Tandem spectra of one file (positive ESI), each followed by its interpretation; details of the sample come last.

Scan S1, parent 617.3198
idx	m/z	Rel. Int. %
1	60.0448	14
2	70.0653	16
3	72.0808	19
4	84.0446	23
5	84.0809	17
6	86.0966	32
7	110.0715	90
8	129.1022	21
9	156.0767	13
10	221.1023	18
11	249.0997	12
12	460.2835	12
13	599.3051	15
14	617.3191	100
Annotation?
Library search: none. No confident formula. Low-mass fragments fit 156.0767 C6H10N3O2+, 129.1022 C6H13N2O+, 110.0715 C5H8N3+, 86.0966 C5H12N+, 84.0809 C5H10N+, 84.0446 C4H6NO+, 72.0808 C4H10N+, 70.0653 C4H8N+, 60.0448 C2H6NO+. Often a marker: 110.0715 (histidine immonium), 86.0966 (leucine or isoleucine immonium), 84.0809 (lysine or pipecolate immonium); isomers are possible. The spectrum may be mixed. RT = 443 s Energy setting: 32.

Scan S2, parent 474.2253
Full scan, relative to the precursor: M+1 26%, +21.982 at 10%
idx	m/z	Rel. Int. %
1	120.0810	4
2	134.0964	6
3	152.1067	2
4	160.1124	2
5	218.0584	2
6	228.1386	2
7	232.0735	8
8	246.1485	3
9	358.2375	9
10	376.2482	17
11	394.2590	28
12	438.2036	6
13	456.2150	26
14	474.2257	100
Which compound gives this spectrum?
Tentative composition C24H37KNO6+. This ion alone may not settle the call. RT = 433 s Energy setting: 32.
Assigned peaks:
  120.0810 C8H10N+
  134.0964 C9H12N+
  152.1067 C9H14NO+
  160.1124 C11H14N+
  218.0584 C10H13KNO2+
  228.1386 C15H18NO+
  232.0735 C11H15KNO2+
  246.1485 C15H20NO2+
  358.2375 C22H32NO3+
  376.2482 C22H34NO4+
  394.2590 C22H36NO5+
  438.2036 C24H33KNO4+
  456.2150 C24H35KNO5+
  474.2257 C24H37KNO6+ (precursor)

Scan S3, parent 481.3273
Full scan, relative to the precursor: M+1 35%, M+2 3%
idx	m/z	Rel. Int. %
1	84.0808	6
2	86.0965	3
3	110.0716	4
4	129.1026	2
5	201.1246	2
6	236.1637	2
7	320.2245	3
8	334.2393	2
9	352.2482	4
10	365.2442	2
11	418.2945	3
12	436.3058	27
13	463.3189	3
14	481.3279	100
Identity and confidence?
Tentative composition C26H45N2O6+. RT = 432 s Energy setting: 32.
Assigned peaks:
  84.0808 C5H10N+
  86.0965 C5H12N+
  129.1026 C6H13N2O+
  201.1246 C9H17N2O3+
  352.2482 C20H34NO4+
  365.2442 C20H33N2O4+
  418.2945 C25H40NO4+
  436.3058 C25H42NO5+
  481.3279 C26H45N2O6+ (precursor)

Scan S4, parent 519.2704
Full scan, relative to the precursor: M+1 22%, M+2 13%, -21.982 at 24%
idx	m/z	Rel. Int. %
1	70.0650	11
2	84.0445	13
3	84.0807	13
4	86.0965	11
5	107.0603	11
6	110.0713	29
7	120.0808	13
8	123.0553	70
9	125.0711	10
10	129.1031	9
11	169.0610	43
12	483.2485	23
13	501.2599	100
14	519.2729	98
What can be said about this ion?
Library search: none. Ranked ion formulas (unconfirmed): C27H39N2O8+ 0.84. Assuming C27H39N2O8+: fragments: 501.2599 C27H37N2O7+, 483.2485 C27H35N2O6+, 169.0610 C7H9N2O3+, 129.1031 C6H13N2O+, 125.0711 C6H9N2O+, 123.0553 C6H7N2O+, 120.0808 C8H10N+, 107.0603 C6H7N2+, 86.0965 C5H12N+, 84.0807 C5H10N+, 84.0445 C4H6NO+, 70.0650 C4H8N+. Precursor loses H2O to 501.2599, 2 H2O to 483.2485. RT = 435 s Energy setting: 32.

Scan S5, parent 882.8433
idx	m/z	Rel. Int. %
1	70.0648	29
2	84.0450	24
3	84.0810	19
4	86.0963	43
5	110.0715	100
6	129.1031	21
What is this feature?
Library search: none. No confident formula. Low-mass fragments fit 110.0715 C5H8N3+, 86.0963 C5H12N+, 84.0810 C5H10N+, 84.0450 C4H6NO+, 70.0648 C4H8N+. Often a marker: 110.0715 (histidine immonium), 86.0963 (leucine or isoleucine immonium), 84.0810 (lysine or pipecolate immonium); isomers are possible. The spectrum may be mixed. RT = 438 s Energy setting: 32.

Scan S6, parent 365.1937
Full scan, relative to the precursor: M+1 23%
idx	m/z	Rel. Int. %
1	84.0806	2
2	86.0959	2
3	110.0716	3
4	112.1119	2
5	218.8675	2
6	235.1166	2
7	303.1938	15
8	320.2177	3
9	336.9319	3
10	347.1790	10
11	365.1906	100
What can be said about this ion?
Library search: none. No confident formula. Low-mass fragments fit 112.1119 C7H14N+, 110.0716 C5H8N3+, 84.0806 C5H10N+. Often a marker: 110.0716 (histidine immonium); isomers are possible. RT = 442 s Energy setting: 32.

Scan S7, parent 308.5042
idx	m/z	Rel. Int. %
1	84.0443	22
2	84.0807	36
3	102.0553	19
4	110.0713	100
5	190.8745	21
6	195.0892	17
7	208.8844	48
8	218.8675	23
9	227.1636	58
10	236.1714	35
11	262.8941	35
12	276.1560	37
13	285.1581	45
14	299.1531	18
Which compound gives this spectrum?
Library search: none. No confident formula. Low-mass fragments fit 102.0553 C4H8NO2+, 84.0807 C5H10N+, 84.0443 C4H6NO+. Often a marker: 84.0807 (lysine or pipecolate immonium), 84.0443 (glutamate or glutamine fragment); isomers are possible. The spectrum may be mixed. RT = 438 s Energy setting: 32.

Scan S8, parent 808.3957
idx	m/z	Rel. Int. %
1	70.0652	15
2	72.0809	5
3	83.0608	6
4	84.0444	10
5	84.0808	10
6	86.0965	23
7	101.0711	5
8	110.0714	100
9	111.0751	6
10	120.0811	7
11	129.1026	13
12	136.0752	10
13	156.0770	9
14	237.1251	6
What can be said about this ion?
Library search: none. No confident formula. Low-mass fragments fit 156.0770 C6H10N3O2+, 129.1026 C6H13N2O+, 120.0811 C8H10N+, 110.0714 C5H8N3+, 101.0711 C4H9N2O+, 86.0965 C5H12N+, 84.0808 C5H10N+, 84.0444 C4H6NO+, 83.0608 C4H7N2+, 72.0809 C4H10N+, 70.0652 C4H8N+. Often a marker: 110.0714 (histidine immonium), 86.0965 (leucine or isoleucine immonium); isomers are possible. RT = 438 s Energy setting: 32.

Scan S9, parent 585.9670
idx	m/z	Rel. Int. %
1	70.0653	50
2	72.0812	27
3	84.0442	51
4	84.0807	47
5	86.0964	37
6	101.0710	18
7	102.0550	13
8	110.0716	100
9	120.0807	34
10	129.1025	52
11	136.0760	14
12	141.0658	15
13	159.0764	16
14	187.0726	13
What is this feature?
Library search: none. No confident formula. Low-mass fragments fit 159.0764 C6H11N2O3+, 141.0658 C6H9N2O2+, 136.0760 C8H10NO+, 129.1025 C6H13N2O+, 120.0807 C8H10N+, 110.0716 C5H8N3+, 102.0550 C4H8NO2+, 101.0710 C4H9N2O+, 86.0964 C5H12N+, 84.0807 C5H10N+, 84.0442 C4H6NO+, 72.0812 C4H10N+, 70.0653 C4H8N+. Often a marker: 120.0807 (phenylalanine immonium), 110.0716 (histidine immonium), 86.0964 (leucine or isoleucine immonium); isomers are possible. The spectrum may be mixed. RT = 443 s Energy setting: 32.

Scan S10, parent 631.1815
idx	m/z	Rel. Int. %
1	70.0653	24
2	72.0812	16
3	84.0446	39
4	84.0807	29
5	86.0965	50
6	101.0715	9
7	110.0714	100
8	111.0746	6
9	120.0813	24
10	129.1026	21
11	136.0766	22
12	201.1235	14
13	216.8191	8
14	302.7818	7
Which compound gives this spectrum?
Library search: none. No confident formula. Low-mass fragments fit 129.1026 C6H13N2O+, 120.0813 C8H10N+, 110.0714 C5H8N3+, 101.0715 C4H9N2O+, 86.0965 C5H12N+, 84.0807 C5H10N+, 84.0446 C4H6NO+, 72.0812 C4H10N+, 70.0653 C4H8N+. Often a marker: 120.0813 (phenylalanine immonium), 110.0714 (histidine immonium), 86.0965 (leucine or isoleucine immonium); isomers are possible. The spectrum may be mixed. RT = 438 s Energy setting: 32.

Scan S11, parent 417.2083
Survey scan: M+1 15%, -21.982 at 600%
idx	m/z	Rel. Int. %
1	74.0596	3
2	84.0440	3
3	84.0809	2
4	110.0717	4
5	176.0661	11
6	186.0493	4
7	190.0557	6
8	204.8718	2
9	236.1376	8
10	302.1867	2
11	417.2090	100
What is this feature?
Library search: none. No confident formula. Low-mass fragments fit 110.0717 C5H8N3+, 84.0809 C5H10N+, 84.0440 C4H6NO+, 74.0596 C3H8NO+. Often a marker: 110.0717 (histidine immonium), 84.0809 (lysine or pipecolate immonium), 84.0440 (glutamate or glutamine fragment); isomers are possible. RT = 433 s Energy setting: 32.

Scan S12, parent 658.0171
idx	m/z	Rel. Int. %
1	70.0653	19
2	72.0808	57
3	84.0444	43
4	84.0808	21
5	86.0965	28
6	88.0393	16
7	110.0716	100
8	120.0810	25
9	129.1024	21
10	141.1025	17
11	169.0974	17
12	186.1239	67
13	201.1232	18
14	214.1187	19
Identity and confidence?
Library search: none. No confident formula. Low-mass fragments fit 169.0974 C8H13N2O2+, 141.1025 C7H13N2O+, 129.1024 C6H13N2O+, 120.0810 C8H10N+, 110.0716 C5H8N3+, 88.0393 C3H6NO2+, 86.0965 C5H12N+, 84.0808 C5H10N+, 84.0444 C4H6NO+, 72.0808 C4H10N+, 70.0653 C4H8N+. Often a marker: 120.0810 (phenylalanine immonium), 110.0716 (histidine immonium), 86.0965 (leucine or isoleucine immonium); isomers are possible. The spectrum may be mixed. RT = 441 s Energy setting: 32.

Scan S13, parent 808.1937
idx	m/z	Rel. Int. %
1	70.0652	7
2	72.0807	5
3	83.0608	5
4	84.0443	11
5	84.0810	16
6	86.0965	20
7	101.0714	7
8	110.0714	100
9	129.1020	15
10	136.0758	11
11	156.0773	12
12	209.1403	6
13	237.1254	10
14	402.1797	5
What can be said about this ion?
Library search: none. No confident formula. Low-mass fragments fit 156.0773 C6H10N3O2+, 136.0758 C8H10NO+, 129.1020 C6H13N2O+, 110.0714 C5H8N3+, 101.0714 C4H9N2O+, 86.0965 C5H12N+, 84.0810 C5H10N+, 84.0443 C4H6NO+, 83.0608 C4H7N2+, 70.0652 C4H8N+. Often a marker: 110.0714 (histidine immonium), 86.0965 (leucine or isoleucine immonium), 84.0810 (lysine or pipecolate immonium); isomers are possible. The spectrum may be mixed. RT = 434 s Energy setting: 32.

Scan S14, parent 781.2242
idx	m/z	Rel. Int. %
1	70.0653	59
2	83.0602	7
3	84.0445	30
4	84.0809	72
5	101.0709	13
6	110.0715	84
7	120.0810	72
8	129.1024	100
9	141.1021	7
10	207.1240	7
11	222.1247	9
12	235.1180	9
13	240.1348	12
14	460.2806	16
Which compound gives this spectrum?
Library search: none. No confident formula. Low-mass fragments fit 141.1021 C7H13N2O+, 129.1024 C6H13N2O+, 120.0810 C8H10N+, 110.0715 C5H8N3+, 101.0709 C4H9N2O+, 84.0809 C5H10N+, 84.0445 C4H6NO+, 83.0602 C4H7N2+, 70.0653 C4H8N+. Often a marker: 120.0810 (phenylalanine immonium), 110.0715 (histidine immonium), 84.0809 (lysine or pipecolate immonium); isomers are possible. The spectrum may be mixed. RT = 445 s Energy setting: 32.

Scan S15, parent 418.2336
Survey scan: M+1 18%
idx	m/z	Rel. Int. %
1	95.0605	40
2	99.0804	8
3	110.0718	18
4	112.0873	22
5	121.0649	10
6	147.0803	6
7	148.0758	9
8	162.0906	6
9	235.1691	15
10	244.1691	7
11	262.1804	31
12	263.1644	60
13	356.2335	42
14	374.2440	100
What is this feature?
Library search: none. Ranked ion formulas (unconfirmed): C22H32N3O5+ 0.80. The first would be C22H31N3O5 as [M+H]+. Assuming C22H32N3O5+: fragment formulas: 374.2440 C21H32N3O3+, 356.2335 C21H30N3O2+, 263.1644 C16H23O3+, 262.1804 C16H24NO2+, 244.1691 C16H22NO+, 235.1691 C15H23O2+, 162.0906 C10H12NO+, 148.0758 C9H10NO+, 147.0803 C10H11O+, 121.0649 C8H9O+, 112.0873 C5H10N3+, 110.0718 C5H8N3+, 99.0804 C6H11O+, 95.0605 C5H7N2+. Precursor loses CO2 to 374.2440. RT = 433 s Energy setting: 32.

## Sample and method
Organism or sample type: Homo sapiens
Mass spectrometer: Thermo Q Exactive HF-X Orbitrap
Birth outcome: Live birth
Material: seminal plasma
Clinical group: low semen quality
This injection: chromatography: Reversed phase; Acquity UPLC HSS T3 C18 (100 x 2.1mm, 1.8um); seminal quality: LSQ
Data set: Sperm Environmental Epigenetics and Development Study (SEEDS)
